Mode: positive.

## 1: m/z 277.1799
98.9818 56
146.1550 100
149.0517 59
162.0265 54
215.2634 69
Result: Tentative composition C17H25O3+. Another ion of the same compound would help confirm this. Some main peaks are unassigned, so the spectrum may be mixed. Retention time: 21.8 min. Collision energy 30.

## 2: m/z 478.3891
88.1120 100 C5H14N+
Result: Ion formula C29H52NO4+; adduct and structure open. Likely class: Steroids and steroid derivatives. A better scan would help confirm this. (p = 0.92). Retention time: 21.8 min. Collision energy 30.

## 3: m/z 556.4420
89.0596 100 C4H9O2+
133.0858 79 C6H13O3+
177.1121 22 C8H17O4+
278.3188 9
317.1212 8
378.9741 9
390.7555 9
427.7708 9
Result: [M+NH4]+ of C28H58O9; a weak lead is Octaethylene glycol monododecyl ether, CCCCCCCCCCCCOCCOCCOCCOCCOCCOCCOCCOCCO or something close to it. (p = 0.52). Retention time: 21.8 min. Collision energy 30.
Chance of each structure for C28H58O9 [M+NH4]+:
- Octaethylene glycol monododecyl ether, CCCCCCCCCCCCOCCOCCOCCOCCOCCOCCOCCOCCO, p=0.44
- other, p=0.56

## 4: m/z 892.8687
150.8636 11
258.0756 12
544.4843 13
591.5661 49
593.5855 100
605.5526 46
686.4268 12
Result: Ion C57H114NO5+, likely [M+NH4]+ of C57H110O5; structure open. Retention time: 21.8 min. Collision energy 30.

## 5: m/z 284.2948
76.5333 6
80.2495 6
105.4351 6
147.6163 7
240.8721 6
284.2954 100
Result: Tentative composition C18H38NO+. May be an in-source fragment. Retention time: 21.8 min. Collision energy 30.

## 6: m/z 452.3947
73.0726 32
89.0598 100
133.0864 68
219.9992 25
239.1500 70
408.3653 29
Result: Likely CCCCCCCCCCCCCCOCCOCCOCCOCCOCCO or a close isomer (C24H50O6, [M+NH4]+). (p = 0.72). Retention time: 21.8 min. Collision energy 30.
Chance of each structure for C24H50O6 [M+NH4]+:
- CCCCCCCCCCCCCCOCCOCCOCCOCCOCCO, p=0.72
- other, p=0.28

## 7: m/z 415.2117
53.8850 10
69.2213 10
75.7328 11
77.7582 9
119.0854 100 C9H11+
164.6128 11
169.3829 10
343.6152 11
398.1203 10
Result: Tentative composition C24H31O6+. A better scan would help confirm this. (p = 0.88). Retention time: 21.8 min. Collision energy 30.
Chance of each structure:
- Schizandrin, COc1cc2c(c(OC)c1OC)-c1c(cc(OC)c(OC)c1OC)CC(C)(O)C(C)C2 as [M+H-H2O]+, p=0.21
- Dimethyldibenzylidene sorbitol, Cc1ccc(C2OC3COC(c4ccc(C)c(C)c4)OC3C(C(O)CO)O2)cc1C as [M+H]+, p=0.04
- other, p=0.75

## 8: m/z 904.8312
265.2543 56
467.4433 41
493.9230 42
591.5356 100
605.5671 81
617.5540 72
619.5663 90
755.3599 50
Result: Ion formula C57H110NO6+; adduct and structure open. The spectrum may be mixed. Retention time: 21.8 min. Collision energy 30.

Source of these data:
Organism: Caenorhabditis elegans
Acquired on: Thermo Orbitrap ID-X Tribrid
Sample metadata: method: positive mode lipidomics, C18; medium: NGM plates with OP50, 51 mM NaCl; time: day 1 adult; material: whole worms (day 1 adults); genotype: osm-8(dr170) mutant; chromatography: Reversed phase; Thermo Accucore Vanquish C18+ UHPLC (100 x 2.1mm, 1.5um)
Title: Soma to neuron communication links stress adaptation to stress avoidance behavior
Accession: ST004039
